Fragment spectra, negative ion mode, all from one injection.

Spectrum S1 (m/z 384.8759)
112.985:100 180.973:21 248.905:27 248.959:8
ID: Reads as inorganic or metal-containing ion. The spectrum may be mixed. Eluted at 356 s. Collision energy 25.

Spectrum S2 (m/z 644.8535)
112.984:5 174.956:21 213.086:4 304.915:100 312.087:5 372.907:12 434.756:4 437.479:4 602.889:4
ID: Reads as inorganic or metal-containing ion. Eluted at 349 s. Collision energy 25.

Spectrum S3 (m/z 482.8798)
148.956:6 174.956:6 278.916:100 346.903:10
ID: Reads as inorganic or metal-containing ion. Eluted at 349 s. Collision energy 25.

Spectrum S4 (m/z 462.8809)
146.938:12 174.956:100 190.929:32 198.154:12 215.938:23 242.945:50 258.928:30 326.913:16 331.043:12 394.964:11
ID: Reads as inorganic or metal-containing ion. Eluted at 361 s. Collision energy 25.

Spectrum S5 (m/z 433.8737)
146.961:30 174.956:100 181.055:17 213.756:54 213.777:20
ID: Reads as inorganic or metal-containing ion. Eluted at 349 s. Collision energy 25.

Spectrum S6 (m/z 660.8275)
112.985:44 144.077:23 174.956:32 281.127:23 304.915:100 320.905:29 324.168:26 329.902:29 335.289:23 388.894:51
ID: Reads as inorganic or metal-containing ion. Eluted at 346 s. Collision energy 25.

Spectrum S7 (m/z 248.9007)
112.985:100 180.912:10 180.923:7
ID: Reads as inorganic or metal-containing ion. The spectrum may be mixed. Eluted at 354 s. Collision energy 25.

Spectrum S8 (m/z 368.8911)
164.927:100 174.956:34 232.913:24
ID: Reads as inorganic or metal-containing ion. Eluted at 355 s. Collision energy 25.

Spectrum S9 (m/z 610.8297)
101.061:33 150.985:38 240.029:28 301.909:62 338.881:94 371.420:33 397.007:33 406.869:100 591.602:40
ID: Reads as inorganic or metal-containing ion. Eluted at 351 s. Collision energy 25.

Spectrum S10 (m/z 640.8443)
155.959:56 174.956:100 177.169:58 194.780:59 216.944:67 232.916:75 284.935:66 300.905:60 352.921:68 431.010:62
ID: Reads as inorganic or metal-containing ion. Eluted at 353 s. Collision energy 25.

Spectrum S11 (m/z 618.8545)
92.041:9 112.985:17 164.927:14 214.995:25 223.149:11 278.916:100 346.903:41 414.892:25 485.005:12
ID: Reads as inorganic or metal-containing ion. Eluted at 348 s. Collision energy 25.

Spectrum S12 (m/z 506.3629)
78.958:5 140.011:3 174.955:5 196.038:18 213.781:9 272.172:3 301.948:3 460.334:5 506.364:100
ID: Best ion formula, uncertain: C26H53NO6P-. This scan alone may not settle the call. Eluted at 363 s. Collision energy 25.

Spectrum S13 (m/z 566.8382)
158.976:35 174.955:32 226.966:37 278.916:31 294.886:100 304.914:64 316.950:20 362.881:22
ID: Reads as inorganic or metal-containing ion. Eluted at 360 s. Collision energy 25.

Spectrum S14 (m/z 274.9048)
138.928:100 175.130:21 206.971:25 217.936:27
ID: Reads as inorganic or metal-containing ion. Eluted at 356 s. Collision energy 25.

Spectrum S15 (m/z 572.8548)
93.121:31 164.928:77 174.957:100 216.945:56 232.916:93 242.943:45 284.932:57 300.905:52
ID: Reads as inorganic or metal-containing ion. Eluted at 354 s. Collision energy 25.

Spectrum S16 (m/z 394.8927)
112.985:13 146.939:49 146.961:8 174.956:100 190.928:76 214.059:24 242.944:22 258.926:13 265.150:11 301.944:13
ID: Reads as inorganic or metal-containing ion. Eluted at 350 s. Collision energy 25.

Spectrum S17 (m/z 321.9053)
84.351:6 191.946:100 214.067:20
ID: Reads as inorganic or metal-containing ion. This scan alone may not settle the call. Eluted at 361 s. Collision energy 25.

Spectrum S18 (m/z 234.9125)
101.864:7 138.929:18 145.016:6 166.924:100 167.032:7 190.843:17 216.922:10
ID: Reads as inorganic or metal-containing ion. Eluted at 352 s. Collision energy 25.

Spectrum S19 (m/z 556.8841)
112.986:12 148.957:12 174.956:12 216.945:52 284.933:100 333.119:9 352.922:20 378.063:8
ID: Reads as inorganic or metal-containing ion. Eluted at 358 s. Collision energy 25.

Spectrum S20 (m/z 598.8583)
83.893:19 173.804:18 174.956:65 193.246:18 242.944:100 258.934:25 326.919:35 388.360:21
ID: Reads as inorganic or metal-containing ion. Eluted at 362 s. Collision energy 25.

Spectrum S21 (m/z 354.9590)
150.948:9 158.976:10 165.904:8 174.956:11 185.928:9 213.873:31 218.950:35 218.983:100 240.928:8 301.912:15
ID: Reads as inorganic or metal-containing ion. Eluted at 357 s. Collision energy 25.

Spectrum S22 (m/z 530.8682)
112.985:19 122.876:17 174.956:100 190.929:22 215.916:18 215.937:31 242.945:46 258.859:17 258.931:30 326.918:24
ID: Reads as inorganic or metal-containing ion. Eluted at 350 s. Collision energy 25.

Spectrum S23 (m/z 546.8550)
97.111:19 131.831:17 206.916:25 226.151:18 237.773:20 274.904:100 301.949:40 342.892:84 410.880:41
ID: Reads as inorganic or metal-containing ion. Eluted at 359 s. Collision energy 25.

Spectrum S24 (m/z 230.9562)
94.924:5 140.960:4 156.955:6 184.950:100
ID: Reads as inorganic or metal-containing ion. Eluted at 349 s. Collision energy 25.

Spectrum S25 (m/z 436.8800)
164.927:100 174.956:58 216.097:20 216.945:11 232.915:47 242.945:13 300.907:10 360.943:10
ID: Reads as inorganic or metal-containing ion. Eluted at 361 s. Collision energy 25.

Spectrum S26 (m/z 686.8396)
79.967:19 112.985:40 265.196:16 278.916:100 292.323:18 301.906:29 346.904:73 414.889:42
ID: Reads as inorganic or metal-containing ion. Eluted at 353 s. Collision energy 25.

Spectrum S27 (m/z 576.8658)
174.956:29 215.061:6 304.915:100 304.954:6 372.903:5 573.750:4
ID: Reads as inorganic or metal-containing ion. Eluted at 350 s. Collision energy 25.

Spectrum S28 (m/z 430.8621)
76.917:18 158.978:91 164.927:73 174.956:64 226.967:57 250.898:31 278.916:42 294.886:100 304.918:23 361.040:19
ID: Reads as inorganic or metal-containing ion. Eluted at 354 s. Collision energy 25.

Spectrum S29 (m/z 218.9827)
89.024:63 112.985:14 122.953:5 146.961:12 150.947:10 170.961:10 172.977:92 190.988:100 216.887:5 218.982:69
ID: Reads as inorganic or metal-containing ion. Eluted at 355 s. Collision energy 25.

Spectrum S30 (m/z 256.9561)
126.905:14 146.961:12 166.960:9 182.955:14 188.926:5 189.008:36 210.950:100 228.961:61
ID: Reads as inorganic or metal-containing ion. Eluted at 348 s. Collision energy 25.

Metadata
Organism or sample type: Homo sapiens
Instrument: ABI Sciex 6600 TripleTOF
Material: Cultured cells
Genotype: circLARP2 knockout
Strain: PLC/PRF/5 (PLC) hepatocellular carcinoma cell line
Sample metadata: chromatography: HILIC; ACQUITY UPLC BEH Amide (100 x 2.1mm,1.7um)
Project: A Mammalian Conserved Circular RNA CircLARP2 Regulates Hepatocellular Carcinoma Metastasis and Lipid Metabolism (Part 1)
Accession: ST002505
